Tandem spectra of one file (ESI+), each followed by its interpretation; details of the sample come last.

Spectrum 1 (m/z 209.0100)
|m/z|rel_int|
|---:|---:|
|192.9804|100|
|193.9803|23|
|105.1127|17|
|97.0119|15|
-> Likely inorganic or metal-containing ion. Estimated probability 0.65. Observed at 28.8 min.

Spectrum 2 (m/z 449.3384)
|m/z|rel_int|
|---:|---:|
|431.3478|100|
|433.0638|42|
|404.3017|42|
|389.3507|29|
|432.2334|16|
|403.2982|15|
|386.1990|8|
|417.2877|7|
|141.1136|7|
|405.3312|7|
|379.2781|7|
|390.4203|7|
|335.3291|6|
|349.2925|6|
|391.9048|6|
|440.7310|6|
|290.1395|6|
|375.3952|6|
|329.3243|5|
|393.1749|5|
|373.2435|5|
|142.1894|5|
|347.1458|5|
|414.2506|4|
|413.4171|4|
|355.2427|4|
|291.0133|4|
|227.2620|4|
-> Ion formula probably C26H45N2O4+. A better scan would help confirm this. Much of the strong signal is not assigned to this ion. Observed at 30.0 min.

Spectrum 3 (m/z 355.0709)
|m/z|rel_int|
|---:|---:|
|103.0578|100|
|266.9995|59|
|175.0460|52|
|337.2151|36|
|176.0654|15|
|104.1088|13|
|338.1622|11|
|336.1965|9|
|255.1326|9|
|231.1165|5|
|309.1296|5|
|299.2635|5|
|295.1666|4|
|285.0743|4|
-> Likely siloxane background ion. A better scan would help confirm this. Estimated probability 0.93. Observed at 29.8 min.

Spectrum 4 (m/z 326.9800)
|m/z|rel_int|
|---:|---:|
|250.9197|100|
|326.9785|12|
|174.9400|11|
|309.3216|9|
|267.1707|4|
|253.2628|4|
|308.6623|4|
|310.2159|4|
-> Likely inorganic or metal-containing ion. A better scan would help confirm this. Estimated probability 0.78. Observed at 29.0 min.

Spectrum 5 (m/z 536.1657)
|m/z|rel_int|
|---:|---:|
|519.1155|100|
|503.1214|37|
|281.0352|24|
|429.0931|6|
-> Likely siloxane background ion. A better scan would help confirm this. Estimated probability 0.93. Observed at 30.7 min.

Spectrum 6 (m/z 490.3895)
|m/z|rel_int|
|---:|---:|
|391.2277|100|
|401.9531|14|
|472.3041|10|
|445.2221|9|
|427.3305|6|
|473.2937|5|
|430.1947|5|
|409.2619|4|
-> Ion formula probably C30H52NO4+. A better scan would help confirm this. Much of the strong signal is not assigned to this ion. Observed at 30.1 min.

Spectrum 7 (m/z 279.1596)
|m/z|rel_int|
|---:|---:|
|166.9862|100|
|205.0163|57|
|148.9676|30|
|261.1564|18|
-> Ion formula C16H23O4+; adduct and structure open. A better scan would help confirm this. Much of the strong signal is not assigned to this ion. Observed at 30.1 min.

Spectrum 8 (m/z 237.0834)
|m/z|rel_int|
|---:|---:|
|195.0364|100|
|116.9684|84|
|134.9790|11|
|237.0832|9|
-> Probably not a sample metabolite as such: calcium adduct ion, CaC8H21O3S+. Estimated probability 0.93. Observed at 30.6 min.

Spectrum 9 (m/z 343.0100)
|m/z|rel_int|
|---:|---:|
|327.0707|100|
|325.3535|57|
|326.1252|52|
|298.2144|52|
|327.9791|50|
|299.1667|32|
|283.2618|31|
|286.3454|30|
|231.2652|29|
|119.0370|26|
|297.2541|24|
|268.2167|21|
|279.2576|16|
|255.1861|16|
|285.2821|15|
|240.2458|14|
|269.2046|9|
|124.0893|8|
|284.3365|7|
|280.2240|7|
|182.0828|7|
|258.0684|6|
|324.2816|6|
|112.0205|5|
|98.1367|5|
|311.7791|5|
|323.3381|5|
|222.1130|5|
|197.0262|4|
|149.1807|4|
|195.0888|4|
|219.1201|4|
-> Likely inorganic or metal-containing ion. A better scan would help confirm this. Estimated probability 0.78. Observed at 28.8 min.

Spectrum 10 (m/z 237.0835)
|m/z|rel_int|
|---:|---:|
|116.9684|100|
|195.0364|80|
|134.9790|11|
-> Probably not a sample metabolite as such: calcium adduct ion, CaC8H21O3S+. Estimated probability 0.93. Observed at 29.6 min.

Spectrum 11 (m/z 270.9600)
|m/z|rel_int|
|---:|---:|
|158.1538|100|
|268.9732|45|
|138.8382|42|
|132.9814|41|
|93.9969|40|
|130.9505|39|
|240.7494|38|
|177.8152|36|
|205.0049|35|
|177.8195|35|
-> Likely inorganic or metal-containing ion. Estimated probability 0.65. Observed at 28.7 min.

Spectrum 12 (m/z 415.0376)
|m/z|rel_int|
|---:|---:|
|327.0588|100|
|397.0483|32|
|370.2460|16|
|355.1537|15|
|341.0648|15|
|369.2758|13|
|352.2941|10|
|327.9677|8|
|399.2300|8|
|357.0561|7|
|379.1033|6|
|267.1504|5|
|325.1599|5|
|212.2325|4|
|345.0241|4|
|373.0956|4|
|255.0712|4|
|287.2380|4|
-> Likely inorganic or metal-containing ion. A better scan would help confirm this. Estimated probability 0.78. Observed at 29.1 min.

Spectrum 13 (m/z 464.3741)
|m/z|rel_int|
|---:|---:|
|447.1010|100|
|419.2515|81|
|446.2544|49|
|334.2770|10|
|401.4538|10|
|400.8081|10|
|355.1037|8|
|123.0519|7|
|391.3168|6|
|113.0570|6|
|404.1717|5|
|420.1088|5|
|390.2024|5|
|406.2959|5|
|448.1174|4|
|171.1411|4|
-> Ion formula probably C28H50NO4+. A better scan would help confirm this. Much of the strong signal is not assigned to this ion. Observed at 30.1 min.

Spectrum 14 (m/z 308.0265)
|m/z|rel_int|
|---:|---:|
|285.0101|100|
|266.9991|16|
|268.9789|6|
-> Likely siloxane background ion. Estimated probability 0.95. Observed at 28.9 min.

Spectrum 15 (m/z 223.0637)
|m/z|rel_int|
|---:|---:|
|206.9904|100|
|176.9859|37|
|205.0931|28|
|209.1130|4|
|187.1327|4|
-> Likely siloxane background ion. A better scan would help confirm this. Estimated probability 0.93. Observed at 29.8 min.

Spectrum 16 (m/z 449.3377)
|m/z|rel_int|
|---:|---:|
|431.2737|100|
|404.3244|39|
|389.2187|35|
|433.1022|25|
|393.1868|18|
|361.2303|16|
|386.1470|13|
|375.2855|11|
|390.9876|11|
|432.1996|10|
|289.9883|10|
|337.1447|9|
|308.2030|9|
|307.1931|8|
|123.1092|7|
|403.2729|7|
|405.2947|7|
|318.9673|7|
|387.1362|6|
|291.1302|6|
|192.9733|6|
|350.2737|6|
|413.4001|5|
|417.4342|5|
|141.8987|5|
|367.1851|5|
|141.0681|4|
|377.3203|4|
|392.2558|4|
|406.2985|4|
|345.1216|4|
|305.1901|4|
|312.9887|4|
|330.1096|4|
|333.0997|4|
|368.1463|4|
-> Ion formula probably C26H45N2O4+. A better scan would help confirm this. Much of the strong signal is not assigned to this ion. Observed at 31.1 min.

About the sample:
Sample origin: Mus musculus
MS platform: LTQ Orbitrap Velos
Study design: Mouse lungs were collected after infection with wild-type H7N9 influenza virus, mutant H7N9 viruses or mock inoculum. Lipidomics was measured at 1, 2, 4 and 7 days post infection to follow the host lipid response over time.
Treatment: mock infection (PBS)
Method: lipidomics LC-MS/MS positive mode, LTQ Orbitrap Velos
Material: lung
Time: 2 days
Title: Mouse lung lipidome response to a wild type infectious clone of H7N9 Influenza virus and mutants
Keywords: omics, lipidomics, H7N9
